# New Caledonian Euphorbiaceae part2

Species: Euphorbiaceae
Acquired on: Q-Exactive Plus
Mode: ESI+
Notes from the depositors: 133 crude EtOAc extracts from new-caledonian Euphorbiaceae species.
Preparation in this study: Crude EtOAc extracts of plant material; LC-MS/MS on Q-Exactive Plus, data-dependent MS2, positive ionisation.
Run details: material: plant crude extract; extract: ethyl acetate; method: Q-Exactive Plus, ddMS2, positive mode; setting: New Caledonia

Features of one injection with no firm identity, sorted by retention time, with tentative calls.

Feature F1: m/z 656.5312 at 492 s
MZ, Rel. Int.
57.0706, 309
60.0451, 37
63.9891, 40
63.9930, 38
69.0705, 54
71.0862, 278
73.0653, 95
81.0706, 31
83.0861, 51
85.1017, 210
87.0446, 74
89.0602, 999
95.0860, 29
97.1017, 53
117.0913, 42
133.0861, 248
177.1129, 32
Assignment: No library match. No formula scored well. Small ions: 133.0861 C6H13O3+, 97.1017 C7H13+, 89.0602 C4H9O2+, 87.0446 C4H7O2+, 85.1017 C6H13+, 83.0861 C6H11+, 73.0653 C4H9O+, 71.0862 C5H11+, 69.0705 C5H9+.

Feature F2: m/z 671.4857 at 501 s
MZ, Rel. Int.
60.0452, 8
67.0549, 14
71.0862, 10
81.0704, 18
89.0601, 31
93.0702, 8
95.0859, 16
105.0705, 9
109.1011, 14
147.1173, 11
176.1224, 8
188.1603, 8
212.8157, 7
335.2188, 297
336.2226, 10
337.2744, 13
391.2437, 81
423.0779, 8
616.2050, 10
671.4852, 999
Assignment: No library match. No formula scored well. Small ions: 95.0859 C7H11+, 89.0601 C4H9O2+, 81.0704 C6H9+.

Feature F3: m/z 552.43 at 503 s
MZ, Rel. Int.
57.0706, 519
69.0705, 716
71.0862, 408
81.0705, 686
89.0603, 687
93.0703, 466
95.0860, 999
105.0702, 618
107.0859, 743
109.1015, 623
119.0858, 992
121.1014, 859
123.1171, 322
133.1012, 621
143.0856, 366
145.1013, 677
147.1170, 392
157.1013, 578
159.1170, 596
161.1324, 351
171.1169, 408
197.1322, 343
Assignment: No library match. No formula scored well. Small ions: 171.1169 C13H15+, 161.1324 C12H17+, 159.1170 C12H15+, 157.1013 C12H13+, 147.1170 C11H15+, 145.1013 C11H13+, 143.0856 C11H11+, 133.1012 C10H13+, 123.1171 C9H15+, 119.0858 C9H11+, 109.1015 C8H13+, 107.0859 C8H11+, 105.0702 C8H9+, 95.0860 C7H11+, 93.0703 C7H9+, 89.0603 C4H9O2+, 81.0705 C6H9+, 71.0862 C5H11+, 69.0705 C5H9+.

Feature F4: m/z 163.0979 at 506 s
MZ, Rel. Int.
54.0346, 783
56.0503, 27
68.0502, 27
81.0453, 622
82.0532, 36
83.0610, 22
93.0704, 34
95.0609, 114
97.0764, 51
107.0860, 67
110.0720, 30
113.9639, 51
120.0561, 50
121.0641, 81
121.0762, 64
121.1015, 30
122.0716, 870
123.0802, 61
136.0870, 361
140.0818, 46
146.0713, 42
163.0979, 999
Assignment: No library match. No formula scored well. Small ions: 136.0870 C7H10N3+, 123.0802 C8H11O+, 122.0716 C6H8N3+, 121.0762 C7H9N2+, 120.0561 C6H6N3+, 107.0860 C8H11+, 95.0609 C5H7N2+, 81.0453 C4H5N2+.

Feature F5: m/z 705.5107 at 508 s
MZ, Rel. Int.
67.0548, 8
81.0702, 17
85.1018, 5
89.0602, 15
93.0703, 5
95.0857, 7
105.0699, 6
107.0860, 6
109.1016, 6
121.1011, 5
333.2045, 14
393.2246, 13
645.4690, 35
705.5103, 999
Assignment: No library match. No formula scored well. Small ions: 109.1016 C8H13+, 107.0860 C8H11+, 105.0699 C8H9+, 95.0857 C7H11+, 93.0703 C7H9+, 89.0602 C4H9O2+, 85.1018 C6H13+, 81.0702 C6H9+, 67.0548 C5H7+.

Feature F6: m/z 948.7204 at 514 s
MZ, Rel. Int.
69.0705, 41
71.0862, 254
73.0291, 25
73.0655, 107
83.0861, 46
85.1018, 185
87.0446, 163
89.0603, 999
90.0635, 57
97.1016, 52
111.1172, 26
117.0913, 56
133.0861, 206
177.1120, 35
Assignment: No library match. No formula scored well. Small ions: 133.0861 C6H13O3+, 117.0913 C6H13O2+, 97.1016 C7H13+, 89.0603 C4H9O2+, 87.0446 C4H7O2+, 85.1018 C6H13+, 73.0655 C4H9O+.

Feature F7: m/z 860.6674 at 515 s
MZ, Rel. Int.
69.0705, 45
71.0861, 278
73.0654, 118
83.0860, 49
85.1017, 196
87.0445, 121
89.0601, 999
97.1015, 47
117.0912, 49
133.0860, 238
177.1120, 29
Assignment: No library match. No formula scored well. Small ions: 133.0860 C6H13O3+, 89.0601 C4H9O2+, 87.0445 C4H7O2+, 85.1017 C6H13+, 73.0654 C4H9O+, 71.0861 C5H11+.

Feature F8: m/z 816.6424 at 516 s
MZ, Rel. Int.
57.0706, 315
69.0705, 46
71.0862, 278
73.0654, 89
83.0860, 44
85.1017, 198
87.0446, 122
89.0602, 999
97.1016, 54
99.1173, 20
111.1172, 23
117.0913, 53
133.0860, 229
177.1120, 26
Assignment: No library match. No formula scored well. Small ions: 133.0860 C6H13O3+, 117.0913 C6H13O2+, 97.1016 C7H13+, 89.0602 C4H9O2+, 87.0446 C4H7O2+, 85.1017 C6H13+, 73.0654 C4H9O+, 71.0862 C5H11+.
